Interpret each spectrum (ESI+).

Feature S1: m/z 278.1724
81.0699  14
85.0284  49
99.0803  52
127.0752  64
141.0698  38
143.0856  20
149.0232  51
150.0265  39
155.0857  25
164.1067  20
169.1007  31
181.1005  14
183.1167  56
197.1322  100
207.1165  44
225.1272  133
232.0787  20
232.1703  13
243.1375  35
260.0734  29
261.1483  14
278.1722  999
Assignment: The ion is C14H25NNaO3+. This ion alone may not settle the call. tR 284 s.

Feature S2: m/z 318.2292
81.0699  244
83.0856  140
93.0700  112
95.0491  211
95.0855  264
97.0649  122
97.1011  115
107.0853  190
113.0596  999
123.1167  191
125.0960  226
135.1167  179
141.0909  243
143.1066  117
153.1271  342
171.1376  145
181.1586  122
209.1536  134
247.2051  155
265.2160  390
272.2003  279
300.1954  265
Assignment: Small ions: 143.1066 C8H15O2+, 141.0909 C8H13O2+, 125.0960 C8H13O+, 123.1167 C9H15+, 113.0596 C6H9O2+, 107.0853 C8H11+, 97.1011 C7H13+, 97.0649 C6H9O+, 95.0855 C7H11+, 95.0491 C6H7O+, 93.0700 C7H9+, 83.0856 C6H11+, 81.0699 C6H9+. Formula: undetermined. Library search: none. tR 284 s.

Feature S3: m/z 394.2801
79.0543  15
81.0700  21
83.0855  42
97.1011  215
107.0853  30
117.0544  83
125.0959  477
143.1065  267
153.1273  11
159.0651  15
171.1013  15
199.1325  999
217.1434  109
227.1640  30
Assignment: Candidate ion formulas, none certain: C19H40NO7+ (96% of fragment height). The first would be C19H36O7 as [M+NH4]+. If C19H40NO7+: peaks explained: 217.1434 C11H21O4+, 199.1325 C11H19O3+, 143.1065 C8H15O2+, 125.0959 C8H13O+, 117.0544 C5H9O3+, 97.1011 C7H13+, 83.0855 C6H11+. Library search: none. tR 285 s.

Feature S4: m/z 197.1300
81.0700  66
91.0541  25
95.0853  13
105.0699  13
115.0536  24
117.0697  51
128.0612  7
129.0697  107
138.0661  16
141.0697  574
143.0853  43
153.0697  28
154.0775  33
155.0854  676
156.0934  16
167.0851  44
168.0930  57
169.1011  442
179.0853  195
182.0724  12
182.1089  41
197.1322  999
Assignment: Small ions: 117.0697 C9H9+, 81.0700 C6H9+. Formula: undetermined. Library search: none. tR 286 s.

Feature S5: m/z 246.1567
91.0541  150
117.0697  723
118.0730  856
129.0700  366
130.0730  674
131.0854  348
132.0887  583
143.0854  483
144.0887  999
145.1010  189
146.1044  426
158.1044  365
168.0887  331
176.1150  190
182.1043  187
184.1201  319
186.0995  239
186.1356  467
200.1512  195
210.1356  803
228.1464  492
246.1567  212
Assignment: Tentative composition C16H21O2+. What was isolated is the M+1 isotope of that ion. tR 286 s.

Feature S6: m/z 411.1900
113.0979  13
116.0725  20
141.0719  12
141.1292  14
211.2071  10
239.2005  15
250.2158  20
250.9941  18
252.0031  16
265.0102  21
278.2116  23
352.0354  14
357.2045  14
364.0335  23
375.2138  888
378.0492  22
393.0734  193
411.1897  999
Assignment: Tentative composition C20H33ClNaO5+. tR 288 s.
Assigned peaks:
  411.1897: C20H33ClNaO5+ (precursor)
  375.2138: C20H32NaO5+ (loss of HCl)

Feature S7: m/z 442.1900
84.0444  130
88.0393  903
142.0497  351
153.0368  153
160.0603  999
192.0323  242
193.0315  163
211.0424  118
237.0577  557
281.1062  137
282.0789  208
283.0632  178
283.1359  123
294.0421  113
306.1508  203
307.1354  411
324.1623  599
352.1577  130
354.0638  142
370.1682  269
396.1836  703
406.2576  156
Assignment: Ion C21H32NO7S+, likely [M+H]+ of C21H31NO7S; structure open. tR 288 s.
Assigned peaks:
  396.1836: C20H30NO5S+ (loss of CH2O2)
  370.1682: C18H28NO5S+ (loss of C3H4O2)
  352.1577: C18H26NO4S+ (loss of C3H6O3)
  324.1623: C17H26NO3S+ (loss of C4H6O4)
  307.1354: C17H23O3S+ (loss of C4H9NO4)
  306.1508: C17H24NO2S+ (loss of C4H8O5)
  283.1359: C15H23O3S+ (loss of C6H9NO4)
  283.0632: C13H15O5S+ (loss of C8H17NO2)
  282.0789: C13H16NO4S+ (loss of C8H16O3)
  281.1062: C11H21O6S+ (loss of C10H11NO)
  237.0577: C12H13O3S+
  211.0424: C10H11O3S+
  193.0315: C10H9O2S+
  192.0323: C6H10NO4S+
  160.0603: C6H10NO4+
  153.0368: C8H9OS+
  142.0497: C6H8NO3+
  88.0393: C3H6NO2+
  84.0444: C4H6NO+

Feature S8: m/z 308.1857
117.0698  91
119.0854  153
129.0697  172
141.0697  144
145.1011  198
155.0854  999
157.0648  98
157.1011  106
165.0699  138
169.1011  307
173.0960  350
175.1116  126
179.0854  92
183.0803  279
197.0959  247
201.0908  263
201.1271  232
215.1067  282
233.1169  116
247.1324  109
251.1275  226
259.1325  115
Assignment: Ion C17H26NO4+, likely [M+NH4]+ of C17H22O4; structure open. tR 288 s.
Assigned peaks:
  259.1325: C16H19O3+ (loss of CH7NO)
  251.1275: C14H19O4+ (loss of C3H7N)
  247.1324: C15H19O3+ (loss of C2H7NO)
  233.1169: C14H17O3+ (loss of C3H9NO)
  215.1067: C14H15O2+ (loss of C3H11NO2)
  201.1271: C14H17O+ (loss of C3H9NO3)
  197.0959: C14H13O+ (loss of C3H13NO3)
  179.0854: C14H11+ (loss of C3H15NO4)
  175.1116: C12H15O+ (loss of C5H11NO3)
  173.0960: C12H13O+ (loss of C5H13NO3)
  169.1011: C13H13+ (loss of C4H13NO4)
  165.0699: C13H9+ (loss of C4H17NO4)
  157.1011: C12H13+ (loss of C5H13NO4)
  157.0648: C11H9O+ (loss of C6H17NO3)
  155.0854: C12H11+ (loss of C5H15NO4)
  145.1011: C11H13+ (loss of C6H13NO4)
  141.0697: C11H9+ (loss of C6H17NO4)
  129.0697: C10H9+ (loss of C7H17NO4)
  119.0854: C9H11+ (loss of C8H15NO4)
  117.0698: C9H9+ (loss of C8H17NO4)

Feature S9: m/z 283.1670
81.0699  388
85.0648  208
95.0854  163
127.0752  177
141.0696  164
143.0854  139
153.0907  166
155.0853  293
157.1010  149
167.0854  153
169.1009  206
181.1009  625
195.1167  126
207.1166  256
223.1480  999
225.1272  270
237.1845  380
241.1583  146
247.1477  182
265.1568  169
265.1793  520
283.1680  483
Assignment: Mass differences fit H2O to 265.1568. Small ions: 157.1010 C12H13+, 143.0854 C11H11+, 127.0752 C7H11O2+, 95.0854 C7H11+, 85.0648 C5H9O+, 81.0699 C6H9+. Formula: undetermined. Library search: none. tR 288 s.

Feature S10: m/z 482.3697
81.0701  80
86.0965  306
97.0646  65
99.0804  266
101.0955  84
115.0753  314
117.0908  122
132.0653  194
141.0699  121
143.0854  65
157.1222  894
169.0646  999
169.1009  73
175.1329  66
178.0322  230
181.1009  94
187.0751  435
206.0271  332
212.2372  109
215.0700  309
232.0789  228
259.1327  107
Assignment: Tentative composition C24H52NO8+. This scan alone may not settle the call. tR 289 s.
Assigned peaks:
  212.2372: C14H30N+
  187.0751: C12H11O2+
  181.1009: C14H13+
  175.1329: C9H19O3+
  169.1009: C13H13+
  169.0646: C12H9O+
  157.1222: C9H17O2+
  143.0854: C11H11+
  141.0699: C11H9+
  117.0908: C6H13O2+
  115.0753: C6H11O2+
  101.0955: C6H13O+
  99.0804: C6H11O+
  97.0646: C6H9O+
  81.0701: C6H9+

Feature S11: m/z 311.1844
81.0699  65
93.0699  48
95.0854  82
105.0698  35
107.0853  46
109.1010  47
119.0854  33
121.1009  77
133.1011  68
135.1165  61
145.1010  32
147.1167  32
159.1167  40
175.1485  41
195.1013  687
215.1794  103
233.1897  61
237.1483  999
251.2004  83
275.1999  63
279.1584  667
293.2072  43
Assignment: Tentative composition C17H27O5+. tR 289 s.
Assigned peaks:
  279.1584: C16H23O4+ (loss of CH4O)
  237.1483: C14H21O3+ (loss of C3H6O2)
  233.1897: C16H25O+ (loss of CH2O4)
  215.1794: C16H23+ (loss of CH4O5)
  195.1013: C11H15O3+ (loss of C6H12O2)
  175.1485: C13H19+ (loss of C4H8O5)
  159.1167: C12H15+ (loss of C5H12O5)
  135.1165: C10H15+ (loss of C7H12O5)
  133.1011: C10H13+ (loss of C7H14O5)
  121.1009: C9H13+ (loss of C8H14O5)
  109.1010: C8H13+
  107.0853: C8H11+
  95.0854: C7H11+
  93.0699: C7H9+
  81.0699: C6H9+

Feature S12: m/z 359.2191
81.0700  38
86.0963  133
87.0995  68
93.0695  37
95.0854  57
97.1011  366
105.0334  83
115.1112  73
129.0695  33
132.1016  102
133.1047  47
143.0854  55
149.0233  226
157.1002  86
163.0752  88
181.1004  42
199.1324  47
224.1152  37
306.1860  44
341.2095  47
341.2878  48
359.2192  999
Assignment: Mass differences fit H2O to 341.2095. Small ions: 157.1002 C12H13+, 143.0854 C11H11+, 129.0695 C10H9+, 97.1011 C7H13+, 95.0854 C7H11+, 93.0695 C7H9+, 86.0963 C5H12N+, 81.0700 C6H9+. Formula: undetermined. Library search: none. tR 289 s.

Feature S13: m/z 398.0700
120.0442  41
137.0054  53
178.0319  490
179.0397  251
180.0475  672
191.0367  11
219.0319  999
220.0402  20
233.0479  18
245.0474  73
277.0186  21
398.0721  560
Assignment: Candidate ion formulas, none certain: C20H16NO6S+ (100% of fragment height). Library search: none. tR 289 s.

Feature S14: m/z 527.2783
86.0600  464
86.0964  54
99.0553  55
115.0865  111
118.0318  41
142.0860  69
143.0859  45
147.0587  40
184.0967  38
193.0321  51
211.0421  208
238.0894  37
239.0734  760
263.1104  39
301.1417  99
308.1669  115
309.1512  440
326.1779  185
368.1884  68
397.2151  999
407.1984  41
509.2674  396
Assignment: Tentative composition C26H43N2O7S+. tR 290 s.
Assigned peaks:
  509.2674: C26H41N2O6S+ (loss of H2O)
  407.1984: C21H31N2O4S+ (loss of C5H12O3)
  397.2151: C20H33N2O4S+ (loss of C6H10O3)
  368.1884: C19H30NO4S+ (loss of C7H13NO3)
  326.1779: C17H28NO3S+
  309.1512: C17H25O3S+
  308.1669: C17H26NO2S+
  239.0734: C12H15O3S+
  211.0421: C10H11O3S+
  193.0321: C10H9O2S+
  147.0587: C5H11N2OS+
  143.0859: C11H11+
  142.0860: C7H12NO2+
  118.0318: C4H8NOS+
  115.0865: C5H11N2O+
  99.0553: C4H7N2O+
  86.0964: C5H12N+
  86.0600: C4H8NO+

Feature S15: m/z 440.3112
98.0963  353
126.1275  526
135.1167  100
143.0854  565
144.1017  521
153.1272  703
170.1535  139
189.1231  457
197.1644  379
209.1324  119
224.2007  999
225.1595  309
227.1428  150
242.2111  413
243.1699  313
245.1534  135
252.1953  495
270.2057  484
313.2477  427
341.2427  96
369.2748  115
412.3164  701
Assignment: Tentative composition C23H42N3O5+. tR 290 s.
Assigned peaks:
  412.3164: C22H42N3O4+ (loss of CO)
  369.2748: C20H37N2O4+ (loss of C3H5NO)
  341.2427: C18H33N2O4+ (loss of C5H9NO)
  313.2477: C17H33N2O3+ (loss of C6H9NO2)
  270.2057: C15H28NO3+ (loss of C8H14N2O2)
  252.1953: C15H26NO2+ (loss of C8H16N2O3)
  243.1699: C12H23N2O3+ (loss of C11H19NO2)
  242.2111: C14H28NO2+ (loss of C9H14N2O3)
  227.1428: C16H19O+
  225.1595: C12H21N2O2+
  224.2007: C14H26NO+
  209.1324: C16H17+
  197.1644: C11H21N2O+
  189.1231: C8H17N2O3+
  170.1535: C10H20NO+
  153.1272: C10H17O+
  144.1017: C7H14NO2+
  143.0854: C11H11+
  135.1167: C10H15+
  126.1275: C8H16N+
  98.0963: C6H12N+
Possible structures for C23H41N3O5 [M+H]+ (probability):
  Beauveriolide VI, CCCCC(C)C1CC(=O)NC(C(C)C)C(=O)NC(C)C(=O)NC(CC(C)C)C(=O)O1 0.14
  Beauveriolide V, CCCCC(C)C1CC(=O)NC(C(C)C)C(=O)NC(C)C(=O)NC(C(C)CC)C(=O)O1 0.09
  CCCCCC(C)C1CC(=O)NC(C(C)C)C(=O)NC(C)C(=O)NC(C(C)C)C(=O)O1 (in silico) 0.03
  something else 0.74

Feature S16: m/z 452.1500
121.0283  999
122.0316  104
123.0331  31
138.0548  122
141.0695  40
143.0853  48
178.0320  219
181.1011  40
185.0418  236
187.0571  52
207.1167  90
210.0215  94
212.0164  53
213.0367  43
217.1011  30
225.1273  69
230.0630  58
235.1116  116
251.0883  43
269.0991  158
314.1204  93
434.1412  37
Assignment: Small ions: 138.0548 C7H8NO2+. Candidate ion formulas, none certain: C20H26N3O7S+ (97% of fragment height). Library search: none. tR 290 s.

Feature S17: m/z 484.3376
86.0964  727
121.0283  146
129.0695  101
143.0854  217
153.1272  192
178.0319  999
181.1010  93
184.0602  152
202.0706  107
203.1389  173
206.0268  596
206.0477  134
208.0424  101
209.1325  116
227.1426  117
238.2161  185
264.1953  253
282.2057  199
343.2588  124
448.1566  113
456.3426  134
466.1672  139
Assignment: Ion C25H46N3O6+, likely [M+H]+ of C25H45N3O6; structure open. Class: Peptidomimetics. This scan alone may not settle the call. tR 291 s.
Assigned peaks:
  456.3426: C24H46N3O5+ (loss of CO)
  343.2588: C18H35N2O4+ (loss of C7H11NO2)
  282.2057: C16H28NO3+
  264.1953: C16H26NO2+
  238.2161: C15H28NO+
  227.1426: C16H19O+
  209.1325: C16H17+
  203.1389: C9H19N2O3+
  202.0706: C8H12NO5+
  184.0602: C8H10NO4+
  181.1010: C14H13+
  153.1272: C10H17O+
  143.0854: C11H11+
  129.0695: C10H9+
  121.0283: C7H5O2+
  86.0964: C5H12N+

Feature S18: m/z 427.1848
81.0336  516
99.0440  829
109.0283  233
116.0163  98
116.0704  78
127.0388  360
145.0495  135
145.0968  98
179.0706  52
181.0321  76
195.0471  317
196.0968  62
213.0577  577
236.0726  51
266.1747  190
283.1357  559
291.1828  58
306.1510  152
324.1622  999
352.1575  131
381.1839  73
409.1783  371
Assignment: Small ions: 145.0968 C6H13N2O2+, 127.0388 C6H7O3+, 116.0704 C5H10NO2+, 109.0283 C6H5O2+, 99.0440 C5H7O2+, 81.0336 C5H5O+. Formula: undetermined. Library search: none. tR 291 s.

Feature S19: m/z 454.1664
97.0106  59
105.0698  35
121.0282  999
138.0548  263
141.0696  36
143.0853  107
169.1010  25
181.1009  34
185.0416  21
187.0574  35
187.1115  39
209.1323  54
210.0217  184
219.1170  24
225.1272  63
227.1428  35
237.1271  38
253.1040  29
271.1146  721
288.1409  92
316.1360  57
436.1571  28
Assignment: Small ions: 143.0853 C11H11+. Candidate ion formulas, none certain: C25H28NO5S+ (100% of fragment height). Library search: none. tR 291 s.

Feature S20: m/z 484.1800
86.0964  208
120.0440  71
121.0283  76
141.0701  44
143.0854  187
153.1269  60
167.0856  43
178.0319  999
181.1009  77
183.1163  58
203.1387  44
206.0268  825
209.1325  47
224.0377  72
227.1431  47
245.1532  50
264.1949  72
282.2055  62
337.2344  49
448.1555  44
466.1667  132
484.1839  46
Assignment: Small ions: 143.0854 C11H11+, 86.0964 C5H12N+. Candidate ion formulas, none certain: C26H30NO6S+ (94% of fragment height). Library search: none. tR 292 s.

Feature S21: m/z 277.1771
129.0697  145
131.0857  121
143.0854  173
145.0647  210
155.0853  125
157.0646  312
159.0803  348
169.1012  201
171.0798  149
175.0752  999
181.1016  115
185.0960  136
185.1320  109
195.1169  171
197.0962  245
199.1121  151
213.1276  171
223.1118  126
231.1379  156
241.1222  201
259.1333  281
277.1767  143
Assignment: The ion is C15H26NaO3+. This ion alone may not settle the call. Much of the strong signal is not assigned to this ion. tR 292 s.

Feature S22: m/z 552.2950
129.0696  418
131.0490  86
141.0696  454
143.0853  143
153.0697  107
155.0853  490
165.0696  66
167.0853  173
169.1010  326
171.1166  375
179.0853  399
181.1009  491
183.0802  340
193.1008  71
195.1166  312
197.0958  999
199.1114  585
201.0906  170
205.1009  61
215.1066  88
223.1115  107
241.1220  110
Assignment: Ion C32H42NO7+, likely [M+NH4]+ of C32H38O7; structure open. tR 292 s.
Assigned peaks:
  241.1220: C16H17O2+
  223.1115: C16H15O+
  215.1066: C14H15O2+
  205.1009: C16H13+
  201.0906: C13H13O2+
  199.1114: C14H15O+
  197.0958: C14H13O+
  195.1166: C15H15+
  193.1008: C15H13+
  183.0802: C13H11O+
  181.1009: C14H13+
  179.0853: C14H11+
  171.1166: C13H15+
  169.1010: C13H13+
  167.0853: C13H11+
  165.0696: C13H9+
  155.0853: C12H11+
  153.0697: C12H9+
  143.0853: C11H11+
  141.0696: C11H9+
  131.0490: C9H7O+
  129.0696: C10H9+

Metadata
Organism or sample type: Pseudomonas
Mass spectrometer: Q Exactive
Run details: fraction: 11
Project: Fractions Pseudomonas
Accession: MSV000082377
